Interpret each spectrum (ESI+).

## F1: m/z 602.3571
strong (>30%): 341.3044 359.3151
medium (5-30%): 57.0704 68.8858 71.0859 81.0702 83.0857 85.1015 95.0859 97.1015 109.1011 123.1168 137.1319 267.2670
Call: Tentatively the lipid SQMG 18:0 (C27H52O11S, [M+NH4]+). Retention time: 18.0 min.

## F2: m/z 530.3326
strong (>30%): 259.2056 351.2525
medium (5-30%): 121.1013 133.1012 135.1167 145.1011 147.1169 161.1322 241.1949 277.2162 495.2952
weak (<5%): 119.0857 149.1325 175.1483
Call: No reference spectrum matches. Ranked ion formulas (unconfirmed): C27H48NO9+ 0.83. Low-mass fragments fit 161.1322 C12H17+, 147.1169 C11H15+, 145.1011 C11H13+, 135.1167 C10H15+, 133.1012 C10H13+, 121.1013 C9H13+. Retention time: 15.0 min.

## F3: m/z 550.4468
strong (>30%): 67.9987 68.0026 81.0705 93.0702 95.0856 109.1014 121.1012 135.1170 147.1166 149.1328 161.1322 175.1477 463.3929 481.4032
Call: Tentative composition C33H60NO5+. Retention time: 17.7 min.

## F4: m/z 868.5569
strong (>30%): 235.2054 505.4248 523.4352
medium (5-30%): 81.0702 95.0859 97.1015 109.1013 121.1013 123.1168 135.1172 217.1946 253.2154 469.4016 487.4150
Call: Likely formula C50H74O11 ([M+NH4]+, ion C50H78NO11+). This scan alone may not settle the call. Retention time: 17.6 min.

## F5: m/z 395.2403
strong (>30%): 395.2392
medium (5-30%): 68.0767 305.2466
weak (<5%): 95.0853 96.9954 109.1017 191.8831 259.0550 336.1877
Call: Tentative composition C20H36NaO6+. Retention time: 16.6 min.

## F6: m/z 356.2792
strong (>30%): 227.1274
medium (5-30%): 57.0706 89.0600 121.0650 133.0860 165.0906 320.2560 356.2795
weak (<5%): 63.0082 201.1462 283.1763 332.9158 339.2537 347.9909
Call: [M+NH4]+ of C20H34O4, probably CC(C)(C)CC(C)(C)c1ccc(OCCOCCOCCO)cc1. Retention time: 15.9 min.
Possible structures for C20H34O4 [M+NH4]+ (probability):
71% CC(C)(C)CC(C)(C)c1ccc(OCCOCCOCCO)cc1
29% not listed

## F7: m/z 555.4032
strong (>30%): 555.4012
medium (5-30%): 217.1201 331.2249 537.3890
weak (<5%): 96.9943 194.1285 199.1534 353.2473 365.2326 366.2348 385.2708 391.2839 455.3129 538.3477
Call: Tentative composition C33H56NaO5+. Another ion of the same compound would help confirm this. Retention time: 17.7 min.

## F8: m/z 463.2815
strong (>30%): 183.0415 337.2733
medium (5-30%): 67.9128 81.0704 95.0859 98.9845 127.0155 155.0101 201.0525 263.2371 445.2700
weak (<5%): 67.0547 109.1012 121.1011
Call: [M+H]+ of C23H43O7P; a weak lead is CCCCCC=CCC=CCCCCCCCC(=O)OCC(O)COP(=O)(O)OCC or something close to it. Retention time: 17.2 min.
Possible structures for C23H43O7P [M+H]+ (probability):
41% CCCCCC=CCC=CCCCCCCCC(=O)OCC(O)COP(=O)(O)OCC
5% CCCCCC=CCC=CCCCCCCCC(=O)OC(CO)COP(=O)(O)OCC (in silico)
54% not listed

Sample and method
Organism or sample type: Solanum
Acquired on: Q Exactive Plus
Preparation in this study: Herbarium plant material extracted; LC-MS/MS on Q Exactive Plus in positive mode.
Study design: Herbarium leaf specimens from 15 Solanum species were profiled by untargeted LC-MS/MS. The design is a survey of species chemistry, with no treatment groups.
Material: herbarium plant specimen
Method: positive mode, Q Exactive Plus
Study: RFA Herbarium Solanum samples 2018
Tags: Solanum, Herbarium
